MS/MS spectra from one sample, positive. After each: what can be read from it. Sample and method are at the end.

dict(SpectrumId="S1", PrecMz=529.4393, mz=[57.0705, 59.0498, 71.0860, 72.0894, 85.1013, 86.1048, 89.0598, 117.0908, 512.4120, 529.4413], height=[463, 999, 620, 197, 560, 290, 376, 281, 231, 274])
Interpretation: Tentative composition C26H61N2O8+. This ion alone may not settle the call. (p = 0.57). It comes off at 879 s. Energy setting: 30.
Annotated peaks: 529.4413 = C26H61N2O8+ precursor; 117.0908 = C6H13O2+; 89.0598 = C4H9O2+; 85.1013 = C6H13+; 71.0860 = C5H11+; 59.0498 = C3H7O+; 57.0705 = C4H9+

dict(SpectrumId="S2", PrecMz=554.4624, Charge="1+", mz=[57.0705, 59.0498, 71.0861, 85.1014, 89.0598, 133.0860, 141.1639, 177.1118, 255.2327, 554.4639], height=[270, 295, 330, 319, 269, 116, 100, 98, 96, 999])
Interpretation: C29H64NO8+; most likely C29H60O8 as [M+NH4]+. No structure assigned. (p = 0.80). It comes off at 879 s. Energy setting: 30.
Annotated peaks: 554.4639 = C29H64NO8+ precursor; 255.2327 = C16H31O2+; 141.1639 = C10H21+; 85.1014 = C6H13+; 71.0861 = C5H11+; 59.0498 = C3H7O+; 57.0705 = C4H9+
Chance of each structure for C29H60O8 [M+NH4]+: CCCCCCCCCCCCOCC(C)OCC(C)OCC(C)OCCOCCOCCOCCO, p=10%; CCCCCCCCCCOCC(C)OCC(C)OCC(C)OCC(C)OCC(C)OCCOCCO (in silico), p=4%; CCCCCCCCCCOCC(C)OCC(C)OCC(C)OCCOCCOCCOCCOCC (in silico), p=3%; other, p=83%

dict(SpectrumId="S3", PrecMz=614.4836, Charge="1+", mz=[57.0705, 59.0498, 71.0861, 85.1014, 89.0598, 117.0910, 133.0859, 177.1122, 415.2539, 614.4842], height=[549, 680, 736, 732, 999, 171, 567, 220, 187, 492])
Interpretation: [M+NH4]+ of C31H64O10; a weak lead is CCCCCCCCCCOCC(C)OCC(C)OCC(C)OCCOCCOCCOCCOCCOCCO or something close to it. (p = 0.60). It comes off at 879 s. Energy setting: 30.
Annotated peaks: 614.4842 = C31H68NO10+ precursor; 415.2539 = C18H39O10+; 177.1122 = C8H17O4+; 117.0910 = C6H13O2+; 89.0598 = C4H9O2+; 85.1014 = C6H13+; 71.0861 = C5H11+; 59.0498 = C3H7O+; 57.0705 = C4H9+
Chance of each structure for C31H64O10 [M+NH4]+: CCCCCCCCCCOCC(C)OCC(C)OCC(C)OCCOCCOCCOCCOCCOCCO, p=60%; CCCCCCCCCCCCCOCCOCCOCCOCCOCCOCCOCCOCCOCCO, p=6%; other, p=34%

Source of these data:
MS platform: Thermo Scientific Q Exactive Plus
MassIVE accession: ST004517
